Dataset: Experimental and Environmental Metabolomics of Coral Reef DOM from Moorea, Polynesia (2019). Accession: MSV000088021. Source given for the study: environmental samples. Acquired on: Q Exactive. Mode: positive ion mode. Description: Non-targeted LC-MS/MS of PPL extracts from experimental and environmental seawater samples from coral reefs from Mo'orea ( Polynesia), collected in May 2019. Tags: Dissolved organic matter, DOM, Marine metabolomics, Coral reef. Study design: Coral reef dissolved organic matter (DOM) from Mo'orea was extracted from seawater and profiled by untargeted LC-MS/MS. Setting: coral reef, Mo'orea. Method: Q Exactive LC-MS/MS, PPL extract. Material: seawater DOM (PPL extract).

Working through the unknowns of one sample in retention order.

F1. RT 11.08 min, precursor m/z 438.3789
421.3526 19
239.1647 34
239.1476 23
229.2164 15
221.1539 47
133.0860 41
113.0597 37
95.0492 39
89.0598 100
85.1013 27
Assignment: Tentatively 2-[2-[2-[2-(2-tridecoxyethoxy)ethoxy]ethoxy]ethoxy]ethanol, CCCCCCCCCCCCCOCCOCCOCCOCCOCCO or a related isomer (C23H48O6, [M+NH4]+).
Chance of each structure for C23H48O6 [M+NH4]+: 2-[2-[2-[2-(2-tridecoxyethoxy)ethoxy]ethoxy]ethoxy]ethanol, CCCCCCCCCCCCCOCCOCCOCCOCCOCCO (0.14); other (0.86)
Peak formulas, by exact mass: 85.1013 = C6H13+; 95.0492 = C6H7O+; 113.0597 = C6H9O2+; 221.1539 = C14H21O2+; 229.2164 = C14H29O2+; 239.1647 = C14H23O3+; 421.3526 = C23H49O6+

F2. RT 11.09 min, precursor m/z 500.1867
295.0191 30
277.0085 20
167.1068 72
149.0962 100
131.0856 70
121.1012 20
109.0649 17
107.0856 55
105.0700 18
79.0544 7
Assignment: Low-mass fragments fit 167.1068 C10H15O2+, 149.0962 C10H13O+, 131.0856 C10H11+, 121.1012 C9H13+, 109.0649 C7H9O+, 107.0856 C8H11+, 105.0700 C8H9+, 79.0544 C6H7+. Tentative formulas, best first: C17H36NNaO12P+ 0.15. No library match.

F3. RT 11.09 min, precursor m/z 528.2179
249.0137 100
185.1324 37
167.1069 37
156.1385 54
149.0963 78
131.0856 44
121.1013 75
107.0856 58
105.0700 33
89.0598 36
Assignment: Low-mass fragments fit 167.1069 C10H15O2+, 156.1385 C9H18NO+, 149.0963 C10H13O+, 131.0856 C10H11+, 121.1013 C9H13+, 107.0856 C8H11+, 105.0700 C8H9+, 89.0598 C4H9O2+. Tentative formulas, best first: C25H39NO7PS+ 0.13. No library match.
